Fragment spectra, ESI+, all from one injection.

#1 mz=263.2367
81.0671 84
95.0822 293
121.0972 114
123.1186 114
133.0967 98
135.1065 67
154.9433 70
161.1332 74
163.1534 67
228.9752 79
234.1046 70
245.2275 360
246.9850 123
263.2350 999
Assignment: Ion formula C18H31O+; adduct and structure open. Retention 8.0 min.

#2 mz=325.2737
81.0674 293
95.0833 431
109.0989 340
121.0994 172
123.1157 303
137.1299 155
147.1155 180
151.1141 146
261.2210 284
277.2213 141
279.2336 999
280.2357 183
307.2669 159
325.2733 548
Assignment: Ion formula C20H37O3+; adduct and structure open. A better scan would help confirm this. Retention 8.0 min.

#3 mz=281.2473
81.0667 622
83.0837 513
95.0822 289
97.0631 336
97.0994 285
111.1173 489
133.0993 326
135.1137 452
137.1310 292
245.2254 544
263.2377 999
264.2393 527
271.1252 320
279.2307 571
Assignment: Ion formula C18H33O2+; adduct and structure open. Much of the strong signal is not assigned to this ion. Retention 8.0 min.

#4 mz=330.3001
95.0833 63
123.1130 49
240.2667 53 C16H34N+ loss of C3H6O3
252.2685 318 C17H34N+ loss of C2H6O3
253.2726 78
270.2798 99
271.2812 38
282.2767 31
294.2764 192
307.1837 32
312.2903 999 C19H38NO2+ loss of H2O
313.2844 132
314.2929 39
330.2991 378 C19H40NO3+ precursor
Assignment: Ion formula C19H40NO3+; adduct and structure open. A better scan would help confirm this. Retention 8.0 min.

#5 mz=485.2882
104.1070 42
155.0090 52 C3H8O5P+
176.9920 33
229.0473 43 C6H14O7P+
313.2736 999 C19H37O3+ loss of C3H9O6P
314.2772 172
315.2866 47
393.2406 59 C19H38O6P+ loss of C3H8O3
443.2506 227
449.2680 140
459.2202 37
467.2751 82 C22H44O8P+ loss of H2O
482.3626 96
483.3196 33
Assignment: Probably LPG 16:0, C22H45O9P, as [M+H]+. Retention 8.0 min.

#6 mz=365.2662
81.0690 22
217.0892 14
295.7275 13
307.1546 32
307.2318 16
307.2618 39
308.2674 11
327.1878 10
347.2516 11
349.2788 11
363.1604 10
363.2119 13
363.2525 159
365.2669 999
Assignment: Ion formula C20H38NaO4+; adduct and structure open. This ion alone may not settle the call. Retention 8.0 min.

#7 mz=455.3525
95.0839 85
135.1138 46
149.1333 63
193.1568 46
207.1725 51
219.1745 82 C15H23O+
261.1852 148 C17H25O2+ loss of C13H22O
289.2144 45 C19H29O2+ loss of C11H18O
315.2350 46
425.3409 51 C29H45O2+ loss of CH2O
437.3397 160 C30H45O2+ loss of H2O
438.3436 52
453.3179 197
455.3521 999 C30H47O3+ precursor
Assignment: C30H47O3+; most likely C30H46O3 as [M+H]+. No structure assigned. Likely class: Prenol lipids. Retention 8.1 min.

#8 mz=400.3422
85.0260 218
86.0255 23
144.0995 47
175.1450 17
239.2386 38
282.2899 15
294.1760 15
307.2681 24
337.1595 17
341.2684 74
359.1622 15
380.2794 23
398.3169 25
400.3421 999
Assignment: Ion formula C23H46NO4+; adduct and structure open. Retention 8.1 min.

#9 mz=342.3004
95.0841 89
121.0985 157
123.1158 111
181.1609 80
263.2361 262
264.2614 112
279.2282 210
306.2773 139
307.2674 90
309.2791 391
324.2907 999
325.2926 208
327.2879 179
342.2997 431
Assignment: Ion formula C20H40NO3+; adduct and structure open. A better scan would help confirm this. Retention 8.1 min.

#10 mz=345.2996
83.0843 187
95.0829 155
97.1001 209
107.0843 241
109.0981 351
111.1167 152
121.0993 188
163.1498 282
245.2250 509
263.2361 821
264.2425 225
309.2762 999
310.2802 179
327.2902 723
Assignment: Ion formula C20H41O4+; adduct and structure open. A better scan would help confirm this. Retention 8.1 min.

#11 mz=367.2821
81.0668 12
95.0822 12
121.0982 12
262.2531 12
263.3055 12
306.3340 10
307.2628 292 C20H35O2+ loss of H5NaO2
308.2665 45
327.1916 10
347.2674 9
365.2662 207
365.3230 21
365.3555 10
367.2818 999 C20H40NaO4+ precursor
Assignment: Tentative composition C20H40NaO4+. Retention 8.1 min.

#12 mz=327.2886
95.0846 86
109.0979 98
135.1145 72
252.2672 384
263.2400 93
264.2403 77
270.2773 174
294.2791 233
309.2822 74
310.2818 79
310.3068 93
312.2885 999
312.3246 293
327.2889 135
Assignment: Ion formula C20H39O3+; adduct and structure open. This ion alone may not settle the call. Much of the strong signal is not assigned to this ion. Retention 8.1 min.

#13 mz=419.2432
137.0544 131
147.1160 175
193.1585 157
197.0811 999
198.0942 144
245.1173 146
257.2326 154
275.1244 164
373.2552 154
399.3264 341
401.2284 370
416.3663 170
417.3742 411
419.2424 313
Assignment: Tentative composition C24H35O6+. Retention 8.2 min.

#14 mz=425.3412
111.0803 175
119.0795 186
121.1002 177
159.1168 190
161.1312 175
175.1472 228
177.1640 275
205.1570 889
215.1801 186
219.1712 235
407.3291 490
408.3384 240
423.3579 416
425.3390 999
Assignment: Ion formula C29H45O2+; adduct and structure open. Retention 8.2 min.

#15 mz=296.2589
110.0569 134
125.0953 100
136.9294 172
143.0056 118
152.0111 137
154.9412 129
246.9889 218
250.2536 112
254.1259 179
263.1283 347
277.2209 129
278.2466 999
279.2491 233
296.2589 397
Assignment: Ion formula C18H34NO2+; adduct and structure open. Much of the strong signal is not assigned to this ion. Retention 8.2 min.

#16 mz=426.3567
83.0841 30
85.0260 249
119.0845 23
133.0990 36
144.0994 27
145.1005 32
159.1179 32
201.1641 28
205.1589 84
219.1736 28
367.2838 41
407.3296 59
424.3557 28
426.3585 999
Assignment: Ion formula C25H48NO4+; adduct and structure open. A better scan would help confirm this. Retention 8.2 min.

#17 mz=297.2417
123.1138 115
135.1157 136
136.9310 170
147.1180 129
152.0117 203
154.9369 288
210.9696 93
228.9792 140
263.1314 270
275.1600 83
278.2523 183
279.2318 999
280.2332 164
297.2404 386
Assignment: Ion formula C18H33O3+; adduct and structure open. Retention 8.2 min.

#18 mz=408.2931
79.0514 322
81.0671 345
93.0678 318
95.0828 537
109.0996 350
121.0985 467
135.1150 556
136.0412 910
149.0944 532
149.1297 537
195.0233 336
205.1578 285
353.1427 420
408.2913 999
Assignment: Ion formula C24H42NO2S+; adduct and structure open. A better scan would help confirm this. Much of the strong signal is not assigned to this ion. Retention 8.2 min.

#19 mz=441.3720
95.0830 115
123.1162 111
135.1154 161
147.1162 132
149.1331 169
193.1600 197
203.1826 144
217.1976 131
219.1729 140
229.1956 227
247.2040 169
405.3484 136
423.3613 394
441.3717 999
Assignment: Ion formula C30H49O2+; adduct and structure open. A better scan would help confirm this. Retention 8.2 min.

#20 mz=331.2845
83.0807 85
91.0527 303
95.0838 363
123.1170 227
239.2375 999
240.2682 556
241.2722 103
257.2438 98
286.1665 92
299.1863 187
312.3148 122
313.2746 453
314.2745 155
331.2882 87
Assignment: Ion formula C19H39O4+; adduct and structure open. Retention 8.3 min.

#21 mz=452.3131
84.0768 14
142.0260 21 C2H9NO4P+
155.0060 20
162.0227 17
280.2991 439 C19H38N+ loss of C3H9O6P
281.3061 99
298.3102 105 C19H40NO+ loss of C3H7O5P
313.2676 20
378.2739 51 C19H41NO4P+ loss of C3H6O2
428.8279 15
434.2989 54
435.3059 22
450.3593 29
452.3140 999 C22H47NO6P+ precursor
Assignment: Tentatively the lipid LPE O-17:1 (C22H46NO6P, [M+H]+). Retention 8.3 min.

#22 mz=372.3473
81.0671 21
88.0736 39
278.2827 18 C19H36N+ loss of C3H10O3
280.3018 23
292.2989 30 C20H38N+ loss of C2H8O3
310.3121 232
311.3119 44
328.3213 340 C20H42NO2+ loss of C2H4O
329.3253 49
338.3022 15
352.2798 18
355.2732 15
356.3160 68 C21H42NO3+ loss of CH4
372.3473 999 C22H46NO3+ precursor
Assignment: Ion formula C22H46NO3+; adduct and structure open. A better scan would help confirm this. Retention 8.3 min.

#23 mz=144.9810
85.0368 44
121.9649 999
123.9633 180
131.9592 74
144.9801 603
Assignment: Reads as inorganic or metal-containing ion. Retention 8.3 min.

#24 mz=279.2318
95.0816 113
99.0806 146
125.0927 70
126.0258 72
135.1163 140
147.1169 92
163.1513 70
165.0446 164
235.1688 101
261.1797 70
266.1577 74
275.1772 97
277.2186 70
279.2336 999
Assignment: By mass alone: 147.1169 C11H15+, 135.1163 C10H15+, 99.0806 C6H11O+. Retention 8.3 min.

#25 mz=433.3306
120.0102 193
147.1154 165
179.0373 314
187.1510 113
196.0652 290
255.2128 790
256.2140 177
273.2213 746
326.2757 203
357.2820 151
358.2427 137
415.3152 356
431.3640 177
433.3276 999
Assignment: Ion formula C27H45O4+; adduct and structure open. Retention 8.3 min.

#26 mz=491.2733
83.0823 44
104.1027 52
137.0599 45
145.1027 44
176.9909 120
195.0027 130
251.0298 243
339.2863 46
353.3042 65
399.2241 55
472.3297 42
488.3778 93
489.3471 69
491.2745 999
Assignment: Tentative composition C22H45NaO8P+. A better scan would help confirm this. Retention 8.4 min.

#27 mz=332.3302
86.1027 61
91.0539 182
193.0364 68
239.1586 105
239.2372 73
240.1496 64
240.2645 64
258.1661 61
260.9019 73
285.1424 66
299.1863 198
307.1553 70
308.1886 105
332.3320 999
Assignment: Tentative composition C23H42N+. A better scan would help confirm this. Retention 8.4 min.

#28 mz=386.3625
79.0508 18
95.0849 27 C7H11+
121.0938 28
135.1152 19
137.0596 20
252.2714 28
254.2802 17
270.2762 20
282.2787 132 C18H36NO+ loss of C5H12O2
283.2831 43
300.2883 348 C18H38NO2+ loss of C5H10O
301.2913 69
368.3466 23
386.3636 999 C23H48NO3+ precursor
Assignment: C23H48NO3+; most likely C23H47NO3 as [M+H]+. No structure assigned. Retention 8.4 min.

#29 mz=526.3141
88.0364 89
106.0479 202
155.0096 99 C3H8O5P+
173.0219 55
184.0732 381 C5H15NO4P+
260.0536 47
341.3056 999 C21H41O3+ loss of C3H8NO6P
342.3078 170
354.2964 99
421.2714 218 C21H42O6P+ loss of C3H7NO3
508.3047 194
509.3052 59
524.3699 193
526.3118 453 C24H49NO9P+ precursor
Assignment: Tentatively the lipid LPS 18:0 (C24H48NO9P, [M+H]+). A better scan would help confirm this. Retention 8.4 min.

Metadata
Sample origin: Mus musculus
Instrument: maXis
Preparation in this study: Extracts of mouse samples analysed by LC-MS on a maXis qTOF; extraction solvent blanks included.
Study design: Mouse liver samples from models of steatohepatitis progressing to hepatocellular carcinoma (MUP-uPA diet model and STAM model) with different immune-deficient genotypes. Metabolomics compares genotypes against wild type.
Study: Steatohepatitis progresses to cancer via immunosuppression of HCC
